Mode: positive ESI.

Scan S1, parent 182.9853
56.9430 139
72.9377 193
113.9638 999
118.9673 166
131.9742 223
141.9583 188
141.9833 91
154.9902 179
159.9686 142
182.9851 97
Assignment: Likely inorganic or metal-containing ion. Observed at 8.4 min.

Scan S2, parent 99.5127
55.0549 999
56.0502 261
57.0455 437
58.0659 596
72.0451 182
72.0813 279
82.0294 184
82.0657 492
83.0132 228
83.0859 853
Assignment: No confident formula. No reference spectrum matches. Observed at 8.5 min.

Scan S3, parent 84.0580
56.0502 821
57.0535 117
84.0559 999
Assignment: C3H6N3+; most likely C3H5N3 as [M+H]+. No structure assigned. Observed at 8.5 min.

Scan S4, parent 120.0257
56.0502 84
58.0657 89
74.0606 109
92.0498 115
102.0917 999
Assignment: No confident formula. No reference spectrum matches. Observed at 8.4 min.

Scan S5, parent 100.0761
55.0187 44 C3H3O+ (loss of C2H7N)
55.0549 238 C4H7+ (loss of CH3NO)
56.0502 39 C3H6N+ (loss of C2H4O)
57.0706 34 C4H9+ (loss of HNCO)
58.0658 79 C3H8N+ (loss of C2H2O)
72.0813 35 C4H10N+ (loss of CO)
82.0657 73 C5H8N+ (loss of H2O)
83.0132 95
83.0860 209
100.0760 999 C5H10NO+ (precursor)
Assignment: C5H10NO+; most likely C5H9NO as [M+H]+. No structure assigned. Observed at 8.5 min.

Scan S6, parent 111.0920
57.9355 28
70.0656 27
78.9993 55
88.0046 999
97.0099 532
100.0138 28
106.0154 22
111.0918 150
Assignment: Best ion formula, uncertain: C6H11N2+. This spectrum alone may not be enough to confirm it. Some main peaks are unassigned, so the spectrum may be mixed. Observed at 8.5 min.

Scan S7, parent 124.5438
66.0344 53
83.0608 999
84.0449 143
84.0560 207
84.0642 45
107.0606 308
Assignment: No confident formula. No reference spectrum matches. Observed at 8.4 min.

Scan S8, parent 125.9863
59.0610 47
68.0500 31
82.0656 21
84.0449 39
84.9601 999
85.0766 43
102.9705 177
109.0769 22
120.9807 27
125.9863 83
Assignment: Likely inorganic or metal-containing ion. A better scan would help confirm this. Observed at 8.4 min.

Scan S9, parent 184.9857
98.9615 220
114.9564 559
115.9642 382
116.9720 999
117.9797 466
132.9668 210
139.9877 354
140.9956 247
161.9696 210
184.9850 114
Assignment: Likely inorganic or metal-containing ion. Observed at 8.5 min.

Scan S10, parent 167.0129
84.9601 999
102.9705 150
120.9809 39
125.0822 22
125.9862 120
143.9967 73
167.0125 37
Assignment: Likely inorganic or metal-containing ion. Observed at 8.5 min.

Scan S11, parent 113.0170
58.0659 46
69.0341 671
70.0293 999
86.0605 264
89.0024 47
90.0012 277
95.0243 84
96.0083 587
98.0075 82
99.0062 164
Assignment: No confident formula. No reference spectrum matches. Observed at 8.4 min.

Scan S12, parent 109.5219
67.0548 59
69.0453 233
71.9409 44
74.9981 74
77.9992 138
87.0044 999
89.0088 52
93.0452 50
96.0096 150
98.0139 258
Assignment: No confident formula. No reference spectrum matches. Observed at 8.5 min.

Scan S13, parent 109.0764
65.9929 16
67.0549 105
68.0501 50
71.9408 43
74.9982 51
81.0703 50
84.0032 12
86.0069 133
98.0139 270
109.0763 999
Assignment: C6H9N2+; most likely C6H8N2 as [M+H]+. No structure assigned. Observed at 8.4 min.

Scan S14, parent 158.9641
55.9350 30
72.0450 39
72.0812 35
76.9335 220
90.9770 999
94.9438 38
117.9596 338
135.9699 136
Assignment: Likely inorganic or metal-containing ion. Observed at 8.3 min.

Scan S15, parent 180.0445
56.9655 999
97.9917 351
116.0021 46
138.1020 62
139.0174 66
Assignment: Reads as calcium adduct ion (CaC6H10N3O+). Observed at 8.4 min.

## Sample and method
Acquired on: Q Exactive Plus
Extract: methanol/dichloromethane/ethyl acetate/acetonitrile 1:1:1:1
Setting: city: Ladera Ranch
Method: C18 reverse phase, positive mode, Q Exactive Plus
Material: backyard soil
State: CA
Project: Universtiy of Oklahoma USA soils 2019
Tags: soil, citizen science
